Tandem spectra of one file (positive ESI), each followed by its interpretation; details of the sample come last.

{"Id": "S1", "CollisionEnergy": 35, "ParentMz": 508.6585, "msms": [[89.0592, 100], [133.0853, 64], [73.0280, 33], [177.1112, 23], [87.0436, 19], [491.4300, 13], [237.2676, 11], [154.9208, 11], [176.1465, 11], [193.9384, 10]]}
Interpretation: Formula: undetermined. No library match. The spectrum may be mixed. Retention time: 320 s.

{"Id": "S2", "CollisionEnergy": 35, "ParentMz": 492.2442, "msms": [[133.0851, 100, "C6H13O3+"], [136.0750, 94, "C8H10NO+"], [89.0591, 83, "C4H9O2+"], [125.0870, 37], [204.1604, 32, "C13H20N2+•"], [334.2912, 29]]}
Interpretation: C23H34N5O7+; most likely C23H33N5O7 as [M+H]+. No structure assigned. A better scan would help confirm this. Confidence 0.84. The spectrum may be mixed. Retention time: 318 s.
Candidates for C23H33N5O7 [M+H]+, with the chance of each: 11% CC(C)CC(NC(=O)C1CCC(=O)N1)C(=O)NC(CO)C(=O)NC(Cc1ccc(O)cc1)C(N)=O (in silico); 89% something else

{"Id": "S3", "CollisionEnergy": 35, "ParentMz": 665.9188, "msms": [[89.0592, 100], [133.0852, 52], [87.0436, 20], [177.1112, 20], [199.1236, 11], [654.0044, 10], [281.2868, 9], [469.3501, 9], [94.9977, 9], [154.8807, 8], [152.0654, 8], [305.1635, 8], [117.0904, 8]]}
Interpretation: Formula: undetermined. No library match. The spectrum may be mixed. Retention time: 320 s.

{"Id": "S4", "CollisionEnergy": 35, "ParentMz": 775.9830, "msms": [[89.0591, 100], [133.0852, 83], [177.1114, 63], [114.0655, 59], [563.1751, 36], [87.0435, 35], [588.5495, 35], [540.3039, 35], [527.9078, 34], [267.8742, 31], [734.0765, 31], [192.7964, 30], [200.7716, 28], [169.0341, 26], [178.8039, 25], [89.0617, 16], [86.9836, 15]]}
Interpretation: Formula: undetermined. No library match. The spectrum may be mixed. Retention time: 319 s.

{"Id": "S5", "CollisionEnergy": 35, "ChargeState": "1+", "ParentMz": 235.2008, "msms": [[160.1324, 100, "C8H18NO2+"], [102.0907, 74, "C5H12NO+"], [134.1169, 35, "C6H16NO2+"], [84.0803, 31, "C5H10N+"], [235.2006, 31, "precursor"], [86.0959, 29, "C5H12N+"], [142.1217, 15, "C8H16NO+"], [79.9013, 11], [179.8095, 10], [210.9749, 9]]}
Interpretation: Tentatively 1-[2-[bis(2-hydroxypropyl)amino]ethylamino]propan-2-ol, CC(O)CNCCN(CC(C)O)CC(C)O (C11H26N2O3, [M+H]+). Confidence 0.60. Retention time: 319 s.
Candidates for C11H26N2O3 [M+H]+, with the chance of each: 60% 1-[2-[bis(2-hydroxypropyl)amino]ethylamino]propan-2-ol, CC(O)CNCCN(CC(C)O)CC(C)O; 40% something else

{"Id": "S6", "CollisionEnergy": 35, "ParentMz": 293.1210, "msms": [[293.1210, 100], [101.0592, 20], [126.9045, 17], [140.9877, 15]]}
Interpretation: Ion formula probably C11H18N4NaO4+. A better scan would help confirm this. Retention time: 319 s.

{"Id": "S7", "CollisionEnergy": 35, "ParentMz": 114.0656, "msms": [[114.0656, 100, "precursor"], [86.0708, 11, "C3H8N3+"], [104.0813, 3], [72.0440, 3, "C3H6NO+"], [57.0444, 2, "C2H5N2+"], [69.0695, 1], [70.0938, 1], [97.9409, 1], [53.0100, 1]]}
Interpretation: Tentatively Creatinine, CN1CC(=O)NC1=N (C4H7N3O, [M+H]+). Confidence 0.51. Retention time: 321 s.
Candidates, with the chance of each: 51% Creatinine, CN1CC(=O)NC1=N as [M+H]+; 7% Creatine, CN(CC(=O)O)C(=N)N as [M+H-H2O]+; 42% something else

{"Id": "S8", "CollisionEnergy": 35, "ParentMz": 227.1242, "msms": [[114.0655, 100, "C4H8N3O+"], [100.1116, 3], [55.0539, 2], [54.0727, 2], [185.1908, 2], [153.8047, 2], [86.9530, 2], [99.9002, 2]]}
Interpretation: Ion formula probably C8H15N6O2+. Confidence 0.54. Retention time: 318 s.

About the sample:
Organism: Homo sapiens
Acquired on: Obitrap ID-X Tribrid
Clinical group: deceased body donor
Method: HILIC, positive ESI, metabolomics
Decomposition stage: Fresh
Time: 2-10 days (fresh, pre-placement)
Material: tibial bone
Title: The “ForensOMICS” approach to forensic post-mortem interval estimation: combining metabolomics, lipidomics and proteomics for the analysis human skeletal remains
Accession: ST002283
